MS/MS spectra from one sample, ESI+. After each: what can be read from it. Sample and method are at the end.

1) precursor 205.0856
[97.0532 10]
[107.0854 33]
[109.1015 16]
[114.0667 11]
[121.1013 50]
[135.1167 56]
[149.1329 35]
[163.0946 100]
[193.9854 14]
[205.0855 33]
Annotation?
The ion is C12H13O3+. A better scan would help confirm this. tR 12.0 min.

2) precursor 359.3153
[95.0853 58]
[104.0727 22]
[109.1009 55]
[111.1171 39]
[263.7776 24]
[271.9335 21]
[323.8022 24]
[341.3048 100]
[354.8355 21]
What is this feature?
Precursor loses H2O to 341.3048. A weak lead: MG 18:0, C21H42O4, [M+H]+. tR 11.8 min.

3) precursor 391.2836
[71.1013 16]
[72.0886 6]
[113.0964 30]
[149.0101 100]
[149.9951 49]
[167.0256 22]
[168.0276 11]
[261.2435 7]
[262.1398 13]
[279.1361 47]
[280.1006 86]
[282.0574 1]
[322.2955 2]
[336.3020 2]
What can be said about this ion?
Tentative composition C24H39O4+. Much of the strong signal is not assigned to this ion. tR 12.1 min.

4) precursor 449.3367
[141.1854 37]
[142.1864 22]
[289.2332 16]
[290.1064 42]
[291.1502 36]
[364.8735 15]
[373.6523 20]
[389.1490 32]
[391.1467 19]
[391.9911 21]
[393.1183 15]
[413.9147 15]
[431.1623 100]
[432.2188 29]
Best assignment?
Tentative composition C26H45N2O4+. A better scan would help confirm this. Much of the strong signal is not assigned to this ion. tR 12.5 min.

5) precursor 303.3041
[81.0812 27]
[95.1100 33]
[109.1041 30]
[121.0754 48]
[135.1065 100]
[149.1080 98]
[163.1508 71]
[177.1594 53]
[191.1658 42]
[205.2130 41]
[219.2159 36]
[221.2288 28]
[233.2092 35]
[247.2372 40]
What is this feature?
The ion is C22H39+. A better scan would help confirm this. Much of the strong signal is not assigned to this ion. tR 13.8 min.

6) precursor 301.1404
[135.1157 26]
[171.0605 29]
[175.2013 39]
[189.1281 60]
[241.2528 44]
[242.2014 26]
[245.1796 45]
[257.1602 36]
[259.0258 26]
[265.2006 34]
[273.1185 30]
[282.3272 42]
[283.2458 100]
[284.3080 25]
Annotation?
The ion is C16H22NaO4+. A better scan would help confirm this. tR 12.3 min.

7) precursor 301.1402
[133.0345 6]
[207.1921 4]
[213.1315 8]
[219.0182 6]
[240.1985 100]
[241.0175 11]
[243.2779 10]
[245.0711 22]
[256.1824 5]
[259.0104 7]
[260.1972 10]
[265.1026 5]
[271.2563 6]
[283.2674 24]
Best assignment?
Tentative composition C16H22NaO4+. Another ion of the same compound would help confirm this. tR 13.6 min.

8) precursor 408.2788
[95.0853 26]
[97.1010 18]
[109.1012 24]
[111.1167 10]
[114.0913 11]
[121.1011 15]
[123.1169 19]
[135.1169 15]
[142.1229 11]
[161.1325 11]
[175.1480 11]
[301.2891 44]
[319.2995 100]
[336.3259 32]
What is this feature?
Fragments with one fitting formula: 161.1325 C12H17+, 135.1169 C10H15+, 123.1169 C9H15+, 121.1011 C9H13+, 114.0913 C6H12NO+, 109.1012 C8H13+, 97.1010 C7H13+, 95.0853 C7H11+. tR 13.0 min.

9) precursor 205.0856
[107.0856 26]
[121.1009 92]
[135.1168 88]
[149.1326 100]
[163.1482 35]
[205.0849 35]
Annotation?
The ion is C12H13O3+. A better scan would help confirm this. tR 13.8 min.

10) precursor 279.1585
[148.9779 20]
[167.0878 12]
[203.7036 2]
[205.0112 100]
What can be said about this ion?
The ion is C16H23O4+. A better scan would help confirm this. Much of the strong signal is not assigned to this ion. tR 11.9 min.

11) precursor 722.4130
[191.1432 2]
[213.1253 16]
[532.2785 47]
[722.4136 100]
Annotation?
Main product ions: 213.1253 C13H18NaO+, 191.1432 C13H19O+. Tentatively Antioxidant TH-1790, Cc1cc(C(C)(C)C)c(O)c(C)c1Cn1c(=O)n(Cc2c(C)cc(C(C)(C)C)c(O)c2C)c(=O)n(Cc2c(C)cc(C(C)(C)C)c(O)c2C)c1=O (C42H57N3O6, [M+Na]+). Likely class: Benzene and substituted derivatives. tR 10.8 min.
Candidates for C42H57N3O6 [M+Na]+, with the chance of each: Antioxidant TH-1790, Cc1cc(C(C)(C)C)c(O)c(C)c1Cn1c(=O)n(Cc2c(C)cc(C(C)(C)C)c(O)c2C)c(=O)n(Cc2c(C)cc(C(C)(C)C)c(O)c2C)c1=O 0.57; CCc1cc(Cn2c(=O)n(Cc3cc(CC)c(O)c(C(C)(C)C)c3)c(=O)n(Cc3cc(CC)c(O)c(C(C)(C)C)c3)c2=O)cc(C(C)(C)C)c1O 0.04; CC(C)c1cc(Cn2c(=O)n(Cc3cc(C(C)C)c(O)c(C(C)C)c3)c(=O)n(Cc3cc(C(C)C)c(O)c(C(C)C)c3)c2=O)cc(C(C)C)c1O 0.04; other 0.35

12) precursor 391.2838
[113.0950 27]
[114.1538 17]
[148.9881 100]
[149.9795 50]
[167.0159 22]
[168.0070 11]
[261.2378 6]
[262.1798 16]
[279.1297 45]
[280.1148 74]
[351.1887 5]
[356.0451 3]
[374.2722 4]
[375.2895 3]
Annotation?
Tentative composition C24H39O4+. A better scan would help confirm this. Much of the strong signal is not assigned to this ion. tR 12.8 min.

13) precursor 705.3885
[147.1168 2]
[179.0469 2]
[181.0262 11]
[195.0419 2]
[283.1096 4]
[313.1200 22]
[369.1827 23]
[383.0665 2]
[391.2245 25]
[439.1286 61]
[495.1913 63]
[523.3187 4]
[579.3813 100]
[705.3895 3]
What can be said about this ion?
Ranked ion formulas (unconfirmed): C42H58O7P+ 0.17. tR 13.1 min.

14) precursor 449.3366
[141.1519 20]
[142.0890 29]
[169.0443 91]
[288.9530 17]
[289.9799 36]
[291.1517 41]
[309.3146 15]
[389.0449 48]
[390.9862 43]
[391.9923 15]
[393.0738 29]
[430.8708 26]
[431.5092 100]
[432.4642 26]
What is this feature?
Tentative composition C26H45N2O4+. A better scan would help confirm this. Much of the strong signal is not assigned to this ion. tR 12.9 min.

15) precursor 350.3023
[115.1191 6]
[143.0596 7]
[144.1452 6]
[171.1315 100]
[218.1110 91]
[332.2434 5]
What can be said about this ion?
The ion is C20H41NNaO2+. Another ion of the same compound would help confirm this. tR 10.9 min.

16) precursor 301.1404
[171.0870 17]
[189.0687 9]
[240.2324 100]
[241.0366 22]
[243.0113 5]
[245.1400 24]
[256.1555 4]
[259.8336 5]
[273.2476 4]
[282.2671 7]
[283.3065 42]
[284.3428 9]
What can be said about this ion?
The ion is C16H22NaO4+. Another ion of the same compound would help confirm this. tR 11.6 min.

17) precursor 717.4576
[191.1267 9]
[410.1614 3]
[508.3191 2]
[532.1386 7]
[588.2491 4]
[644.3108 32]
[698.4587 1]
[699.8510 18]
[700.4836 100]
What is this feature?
Tentative composition C42H61N4O6+. A better scan would help confirm this. Much of the strong signal is not assigned to this ion. tR 10.7 min.

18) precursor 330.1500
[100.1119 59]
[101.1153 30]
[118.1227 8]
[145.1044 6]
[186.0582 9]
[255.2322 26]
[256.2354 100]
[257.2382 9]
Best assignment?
Fragments with one fitting formula: 118.1227 C6H16NO+, 100.1119 C6H14N+. tR 11.0 min.

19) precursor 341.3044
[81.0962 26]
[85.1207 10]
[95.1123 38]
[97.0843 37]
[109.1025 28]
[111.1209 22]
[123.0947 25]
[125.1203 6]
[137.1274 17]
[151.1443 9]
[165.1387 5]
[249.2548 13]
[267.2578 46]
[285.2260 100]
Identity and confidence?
Tentative composition C21H41O3+. A better scan would help confirm this. Much of the strong signal is not assigned to this ion. tR 11.8 min.

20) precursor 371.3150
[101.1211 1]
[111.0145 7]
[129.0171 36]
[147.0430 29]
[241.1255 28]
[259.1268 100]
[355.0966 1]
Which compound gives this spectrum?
The ion is C22H43O4+. A better scan would help confirm this. Much of the strong signal is not assigned to this ion. tR 11.9 min.

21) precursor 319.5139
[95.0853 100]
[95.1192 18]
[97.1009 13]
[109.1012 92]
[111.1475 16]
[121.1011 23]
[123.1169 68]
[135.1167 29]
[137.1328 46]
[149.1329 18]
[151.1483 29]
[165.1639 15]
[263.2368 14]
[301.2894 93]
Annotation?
Fragments with one fitting formula: 109.1012 C8H13+, 97.1009 C7H13+, 95.0853 C7H11+. tR 12.3 min.

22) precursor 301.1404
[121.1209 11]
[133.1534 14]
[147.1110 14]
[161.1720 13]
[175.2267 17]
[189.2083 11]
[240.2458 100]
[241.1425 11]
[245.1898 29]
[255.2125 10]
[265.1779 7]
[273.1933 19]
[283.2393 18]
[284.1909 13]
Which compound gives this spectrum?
Tentative composition C16H22NaO4+. tR 12.9 min.

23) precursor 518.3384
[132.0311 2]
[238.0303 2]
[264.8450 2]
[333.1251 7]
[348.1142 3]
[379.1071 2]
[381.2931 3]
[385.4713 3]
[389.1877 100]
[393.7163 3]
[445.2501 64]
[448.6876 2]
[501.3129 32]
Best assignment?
Precursor loses NH3 to 501.3129. Tentative composition C30H49NO4P+. Another ion of the same compound would help confirm this. tR 11.4 min.

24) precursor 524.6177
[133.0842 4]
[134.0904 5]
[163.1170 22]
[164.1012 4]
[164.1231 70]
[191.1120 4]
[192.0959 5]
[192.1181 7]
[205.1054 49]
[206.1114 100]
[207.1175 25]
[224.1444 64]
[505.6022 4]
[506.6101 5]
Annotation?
Likely inorganic or metal-containing ion. A better scan would help confirm this. tR 11.9 min.

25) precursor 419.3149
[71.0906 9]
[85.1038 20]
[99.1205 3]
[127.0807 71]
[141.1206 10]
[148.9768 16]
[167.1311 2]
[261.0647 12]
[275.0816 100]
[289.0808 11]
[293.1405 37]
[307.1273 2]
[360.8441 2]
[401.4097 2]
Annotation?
The ion is C26H43O4+. A better scan would help confirm this. Much of the strong signal is not assigned to this ion. tR 13.6 min.

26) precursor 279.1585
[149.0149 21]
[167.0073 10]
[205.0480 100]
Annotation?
Tentative composition C16H23O4+. Much of the strong signal is not assigned to this ion. tR 11.4 min.

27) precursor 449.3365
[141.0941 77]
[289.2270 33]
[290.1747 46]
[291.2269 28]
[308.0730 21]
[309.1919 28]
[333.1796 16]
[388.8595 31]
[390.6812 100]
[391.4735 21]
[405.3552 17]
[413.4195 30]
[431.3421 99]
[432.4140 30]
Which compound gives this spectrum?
Tentative composition C26H45N2O4+. A better scan would help confirm this. Much of the strong signal is not assigned to this ion. tR 13.5 min.

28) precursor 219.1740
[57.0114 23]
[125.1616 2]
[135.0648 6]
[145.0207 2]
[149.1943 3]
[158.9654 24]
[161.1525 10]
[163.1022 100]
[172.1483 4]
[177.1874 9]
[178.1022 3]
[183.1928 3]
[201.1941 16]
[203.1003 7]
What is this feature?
Tentative composition C15H23O+. A better scan would help confirm this. Much of the strong signal is not assigned to this ion. tR 12.6 min.

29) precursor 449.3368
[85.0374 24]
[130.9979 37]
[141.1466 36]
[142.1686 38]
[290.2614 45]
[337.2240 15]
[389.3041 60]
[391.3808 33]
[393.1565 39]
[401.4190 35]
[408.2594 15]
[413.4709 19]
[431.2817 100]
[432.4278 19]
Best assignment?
Tentative composition C26H45N2O4+. A better scan would help confirm this. Much of the strong signal is not assigned to this ion. tR 11.3 min.

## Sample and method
Organism or sample type: Homo sapiens
Acquired on: LTQ Velos ETD
Sample: clinical group: reference population (no known metabolic disease); material: cerebrospinal fluid; method: lipidomics LC-MS/MS positive mode
Dataset: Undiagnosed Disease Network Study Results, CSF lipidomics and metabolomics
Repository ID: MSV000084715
